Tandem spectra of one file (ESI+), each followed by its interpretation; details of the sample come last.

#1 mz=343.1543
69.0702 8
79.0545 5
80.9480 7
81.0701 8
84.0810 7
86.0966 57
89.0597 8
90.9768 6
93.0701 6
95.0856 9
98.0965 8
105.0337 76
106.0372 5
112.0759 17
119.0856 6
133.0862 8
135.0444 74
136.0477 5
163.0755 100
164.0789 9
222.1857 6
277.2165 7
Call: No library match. No confident formula. Low-mass fragments fit 133.0862 C6H13O3+, 119.0856 C9H11+, 112.0759 C6H10NO+, 98.0965 C6H12N+, 95.0856 C7H11+, 93.0701 C7H9+, 89.0597 C4H9O2+, 86.0966 C5H12N+, 84.0810 C5H10N+, 81.0701 C6H9+, 69.0702 C5H9+. RT 5.6 min.

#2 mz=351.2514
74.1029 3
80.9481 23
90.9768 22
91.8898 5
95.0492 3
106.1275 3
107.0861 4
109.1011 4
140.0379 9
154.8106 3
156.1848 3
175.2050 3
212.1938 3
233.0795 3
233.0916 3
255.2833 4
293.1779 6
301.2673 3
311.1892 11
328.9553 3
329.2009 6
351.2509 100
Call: Best ion formula, uncertain: C19H36NaO4+. This scan alone may not settle the call. RT 5.3 min.

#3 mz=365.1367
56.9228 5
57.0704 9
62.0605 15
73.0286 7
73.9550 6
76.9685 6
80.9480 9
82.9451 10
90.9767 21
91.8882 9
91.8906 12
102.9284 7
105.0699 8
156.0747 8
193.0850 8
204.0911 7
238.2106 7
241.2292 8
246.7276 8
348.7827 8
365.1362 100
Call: The ion is C20H22NaO5+. Another ion of the same compound would help confirm this. RT 5.6 min.

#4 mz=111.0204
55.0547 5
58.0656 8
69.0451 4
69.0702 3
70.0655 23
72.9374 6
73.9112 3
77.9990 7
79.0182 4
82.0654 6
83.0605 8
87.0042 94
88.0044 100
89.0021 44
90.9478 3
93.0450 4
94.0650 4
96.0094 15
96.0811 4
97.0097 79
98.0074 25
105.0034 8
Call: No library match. No confident formula. RT 5.6 min.

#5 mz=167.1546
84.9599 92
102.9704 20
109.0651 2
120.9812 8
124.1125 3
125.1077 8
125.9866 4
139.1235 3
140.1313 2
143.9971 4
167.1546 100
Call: Best ion formula, uncertain: C10H19N2+. The call may need more than this one scan. Much of the strong signal is not assigned to this ion. RT 5.3 min.

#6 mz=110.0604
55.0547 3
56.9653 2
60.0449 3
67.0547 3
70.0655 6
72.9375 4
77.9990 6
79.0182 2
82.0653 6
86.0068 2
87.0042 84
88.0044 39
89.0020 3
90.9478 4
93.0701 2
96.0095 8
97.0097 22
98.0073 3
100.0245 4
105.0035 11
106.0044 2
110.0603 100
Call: Best ion formula, uncertain: C6H8NO+. Another ion of the same compound would help confirm this. Much of the strong signal is not assigned to this ion. RT 5.5 min.

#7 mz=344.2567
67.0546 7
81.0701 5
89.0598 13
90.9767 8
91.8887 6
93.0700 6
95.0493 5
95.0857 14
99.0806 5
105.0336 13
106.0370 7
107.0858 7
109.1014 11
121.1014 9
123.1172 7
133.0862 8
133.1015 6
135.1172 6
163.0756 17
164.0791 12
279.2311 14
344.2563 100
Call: Tentatively the lipid NAE 18:3 (C20H35NO2, [M+Na]+). Another ion of the same compound would help confirm this. RT 5.6 min.
Annotated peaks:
344.2563: C20H35NNaO2+ (precursor)
163.0756: C10H11O2+
135.1172: C10H15+
133.1015: C10H13+
123.1172: C9H15+
121.1014: C9H13+
109.1014: C8H13+
107.0858: C8H11+
105.0336: C7H5O+
99.0806: C6H11O+
95.0857: C7H11+
95.0493: C6H7O+
93.0700: C7H9+
81.0701: C6H9+
67.0546: C5H7+

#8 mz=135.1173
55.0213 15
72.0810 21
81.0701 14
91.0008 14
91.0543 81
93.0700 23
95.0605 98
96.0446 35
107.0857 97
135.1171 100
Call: Tentatively Carveol, C=C(C)C1CC=C(C)C(O)C1 (C10H16O, [M+H-H2O]+). RT 5.3 min.
Annotated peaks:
135.1171: C10H15+ (precursor)
107.0857: C8H11+ loss of C2H4
93.0700: C7H9+ loss of C3H6
91.0543: C7H7+ loss of C3H8
81.0701: C6H9+ loss of C4H6
Chance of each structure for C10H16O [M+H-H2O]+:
Carveol, C=C(C)C1CC=C(C)C(O)C1: 53%
Perillyl alcohol, C=C(C)C1CC=C(CO)CC1: 5%
something else: 42%

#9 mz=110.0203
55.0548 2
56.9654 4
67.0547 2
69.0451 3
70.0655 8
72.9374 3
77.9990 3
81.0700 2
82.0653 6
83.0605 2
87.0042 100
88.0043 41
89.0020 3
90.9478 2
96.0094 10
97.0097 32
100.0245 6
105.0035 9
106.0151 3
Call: Probably not a sample metabolite as such: magnesium adduct ion, MgC2H4N3O+. RT 5.4 min.

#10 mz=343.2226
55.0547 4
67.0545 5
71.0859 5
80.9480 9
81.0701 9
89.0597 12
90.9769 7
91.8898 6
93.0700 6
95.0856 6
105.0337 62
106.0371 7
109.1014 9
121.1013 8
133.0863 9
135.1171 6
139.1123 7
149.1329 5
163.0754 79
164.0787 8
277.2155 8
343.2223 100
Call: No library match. Candidate ion formulas, none certain: C17H31N2O5+ (score 0.19, explains 79%). Low-mass fragments fit 149.1329 C11H17+, 139.1123 C9H15O+, 135.1171 C10H15+, 133.0863 C6H13O3+, 121.1013 C9H13+, 109.1014 C8H13+, 95.0856 C7H11+, 93.0700 C7H9+, 89.0597 C4H9O2+, 81.0701 C6H9+, 71.0859 C5H11+, 67.0545 C5H7+, 55.0547 C4H7+. RT 5.6 min.

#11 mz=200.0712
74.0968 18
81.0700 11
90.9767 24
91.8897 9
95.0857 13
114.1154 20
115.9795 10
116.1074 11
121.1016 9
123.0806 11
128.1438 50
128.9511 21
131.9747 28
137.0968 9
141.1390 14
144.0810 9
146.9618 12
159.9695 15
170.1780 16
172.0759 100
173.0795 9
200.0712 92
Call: Best ion formula, uncertain: C12H10NO2+. The call may need more than this one scan. Much of the strong signal is not assigned to this ion. RT 5.3 min.

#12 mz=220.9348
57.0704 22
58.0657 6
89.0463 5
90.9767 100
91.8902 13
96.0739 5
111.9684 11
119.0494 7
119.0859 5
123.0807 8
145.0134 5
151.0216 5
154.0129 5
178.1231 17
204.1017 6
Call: Likely inorganic or metal-containing ion. This scan alone may not settle the call. RT 5.4 min.

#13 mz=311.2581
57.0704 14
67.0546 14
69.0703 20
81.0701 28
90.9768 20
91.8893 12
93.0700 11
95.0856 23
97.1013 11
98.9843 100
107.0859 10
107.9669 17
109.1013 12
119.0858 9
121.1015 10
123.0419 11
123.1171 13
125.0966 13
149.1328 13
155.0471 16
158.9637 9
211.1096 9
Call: Best ion formula, uncertain: C19H35O3+. RT 5.3 min.
Annotated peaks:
149.1328: C11H17+
125.0966: C8H13O+
123.1171: C9H15+
121.1015: C9H13+
119.0858: C9H11+
109.1013: C8H13+
107.0859: C8H11+
97.1013: C7H13+
95.0856: C7H11+
93.0700: C7H9+
81.0701: C6H9+
69.0703: C5H9+
67.0546: C5H7+
57.0704: C4H9+

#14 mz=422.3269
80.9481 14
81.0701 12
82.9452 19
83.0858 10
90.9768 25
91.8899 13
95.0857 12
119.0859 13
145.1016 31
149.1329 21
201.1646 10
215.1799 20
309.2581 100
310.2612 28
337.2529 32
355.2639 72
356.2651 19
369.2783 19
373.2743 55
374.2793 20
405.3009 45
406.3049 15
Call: [M+NH4]+ of C25H40O4; probably methyl (3alpha)-3-hydroxy-12-oxocholan-24-oate, COC(=O)CCC(C)C1CCC2C3CCC4CC(O)CCC4(C)C3CC(=O)C12C or a near isomer. RT 5.5 min.
Annotated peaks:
405.3009: C25H41O4+ loss of NH3
373.2743: C24H37O3+ loss of CH7NO
355.2639: C24H35O2+ loss of CH9NO2
337.2529: C24H33O+ loss of CH11NO3
309.2581: C23H33+
215.1799: C16H23+
201.1646: C15H21+
149.1329: C11H17+
145.1016: C11H13+
119.0859: C9H11+
95.0857: C7H11+
83.0858: C6H11+
81.0701: C6H9+
Chance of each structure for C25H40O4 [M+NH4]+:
methyl (3alpha)-3-hydroxy-12-oxocholan-24-oate, COC(=O)CCC(C)C1CCC2C3CCC4CC(O)CCC4(C)C3CC(=O)C12C: 34%
COC1CCC2(C)C(CCC3C2CC(=O)C2(C)C(C(C)CCC(=O)O)CCC32)C1: 9%
COC(=O)CCC(C)C1CCC2C3CCC4CCCCC4(C)C3C(O)C(=O)C12C: 3%
something else: 54%

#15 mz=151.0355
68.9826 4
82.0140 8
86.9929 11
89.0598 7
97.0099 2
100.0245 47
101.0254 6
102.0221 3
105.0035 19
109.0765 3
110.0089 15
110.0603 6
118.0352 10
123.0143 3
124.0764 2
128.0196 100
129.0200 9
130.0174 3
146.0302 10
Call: Probably not a sample metabolite as such: magnesium adduct ion, MgC5H7N2O2+. RT 5.4 min.

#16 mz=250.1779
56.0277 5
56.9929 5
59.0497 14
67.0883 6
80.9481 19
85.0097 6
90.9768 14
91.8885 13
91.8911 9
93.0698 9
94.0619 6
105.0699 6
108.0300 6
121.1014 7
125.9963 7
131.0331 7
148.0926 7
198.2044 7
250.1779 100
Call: The ion is C13H25NNaO2+. Another ion of the same compound would help confirm this. RT 5.5 min.

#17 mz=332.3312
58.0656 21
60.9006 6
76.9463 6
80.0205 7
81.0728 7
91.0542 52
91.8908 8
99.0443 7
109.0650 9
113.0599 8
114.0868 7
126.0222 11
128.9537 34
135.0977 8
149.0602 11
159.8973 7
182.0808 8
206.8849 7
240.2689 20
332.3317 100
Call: Likely formula C23H42N ([M]+, ion C23H42N+). RT 5.6 min.

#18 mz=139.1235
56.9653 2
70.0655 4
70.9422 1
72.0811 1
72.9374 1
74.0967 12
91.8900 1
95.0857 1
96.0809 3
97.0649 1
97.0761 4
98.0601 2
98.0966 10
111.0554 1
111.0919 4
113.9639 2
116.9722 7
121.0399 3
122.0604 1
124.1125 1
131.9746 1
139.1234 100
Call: Best ion formula, uncertain: C8H15N2+. The call may need more than this one scan. RT 5.4 min.
Annotated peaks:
139.1234: C8H15N2+ (precursor)
111.0919: C6H11N2+ loss of C2H4
98.0966: C6H12N+ loss of C2H3N
97.0761: C5H9N2+ loss of C3H6
96.0809: C6H10N+ loss of C2H5N
95.0857: C7H11+ loss of CH4N2
74.0967: C4H12N+ loss of C4H3N
72.0811: C4H10N+ loss of C4H5N
70.0655: C4H8N+ loss of C4H7N

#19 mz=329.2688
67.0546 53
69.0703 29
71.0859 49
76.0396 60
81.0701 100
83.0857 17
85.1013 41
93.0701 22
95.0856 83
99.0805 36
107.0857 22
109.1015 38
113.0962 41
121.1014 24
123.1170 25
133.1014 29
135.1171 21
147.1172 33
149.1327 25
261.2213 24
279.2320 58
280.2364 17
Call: Tentatively the lipid FA 18:1;O2 methyl ester (C19H36O4, [M+H]+). RT 5.5 min.
Annotated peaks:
279.2320: C18H31O2+ loss of CH6O2
261.2213: C18H29O+ loss of CH8O3
149.1327: C11H17+
147.1172: C11H15+
135.1171: C10H15+
133.1014: C10H13+
123.1170: C9H15+
121.1014: C9H13+
113.0962: C7H13O+
109.1015: C8H13+
107.0857: C8H11+
99.0805: C6H11O+
95.0856: C7H11+
93.0701: C7H9+
85.1013: C6H13+
83.0857: C6H11+
81.0701: C6H9+
71.0859: C5H11+
69.0703: C5H9+
67.0546: C5H7+

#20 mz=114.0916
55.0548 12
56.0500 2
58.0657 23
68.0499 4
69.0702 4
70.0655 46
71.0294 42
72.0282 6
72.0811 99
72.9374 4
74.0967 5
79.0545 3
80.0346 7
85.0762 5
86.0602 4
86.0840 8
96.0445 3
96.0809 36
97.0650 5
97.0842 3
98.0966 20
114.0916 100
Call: Likely formula C6H11NO ([M+H]+, ion C6H12NO+). RT 5.4 min.
Annotated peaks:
114.0916: C6H12NO+ (precursor)
97.0650: C6H9O+ loss of NH3
96.0809: C6H10N+ loss of H2O
86.0602: C4H8NO+ loss of C2H4
72.0811: C4H10N+ loss of C2H2O
70.0655: C4H8N+ loss of C2H4O
69.0702: C5H9+ loss of CH3NO
68.0499: C4H6N+ loss of C2H6O
58.0657: C3H8N+ loss of C3H4O
55.0548: C4H7+ loss of C2H5NO
Chance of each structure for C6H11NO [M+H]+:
3-iminohexan-2-one, CCCC(=N)C(C)=O: 8%
2-Acetylpyrrolidine, CC(=O)C1CCCN1: 5%
5-iminohexan-2-one, CC(=N)CCC(C)=O: 3%
something else: 84%

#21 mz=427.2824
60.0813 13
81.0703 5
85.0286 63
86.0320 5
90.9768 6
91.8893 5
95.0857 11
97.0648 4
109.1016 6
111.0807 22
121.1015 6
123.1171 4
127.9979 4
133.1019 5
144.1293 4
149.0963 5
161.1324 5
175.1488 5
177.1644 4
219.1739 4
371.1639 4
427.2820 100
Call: [M+Na]+ of C25H40O4; probably methyl (3alpha)-3-hydroxy-12-oxocholan-24-oate, COC(=O)CCC(C)C1CCC2C3CCC4CC(O)CCC4(C)C3CC(=O)C12C or a near isomer. Another ion of the same compound would help confirm this. RT 5.5 min.
Annotated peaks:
427.2820: C25H40NaO4+ (precursor)
219.1739: C15H23O+
177.1644: C13H21+
175.1488: C13H19+
161.1324: C12H17+
149.0963: C10H13O+
133.1019: C10H13+
123.1171: C9H15+
121.1015: C9H13+
111.0807: C7H11O+
109.1016: C8H13+
97.0648: C6H9O+
95.0857: C7H11+
85.0286: C4H5O2+
81.0703: C6H9+

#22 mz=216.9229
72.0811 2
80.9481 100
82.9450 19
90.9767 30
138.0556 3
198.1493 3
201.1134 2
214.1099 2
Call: Probably not a sample metabolite as such: salt cluster ion, C2O2ClF3Na3+. RT 5.6 min.

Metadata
Sample origin: Homo sapiens
Acquired on: Q Exactive
Preparation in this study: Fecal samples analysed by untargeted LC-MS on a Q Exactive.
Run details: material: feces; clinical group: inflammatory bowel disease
Dataset: IBD Stool Samples Metabolomics
Tags: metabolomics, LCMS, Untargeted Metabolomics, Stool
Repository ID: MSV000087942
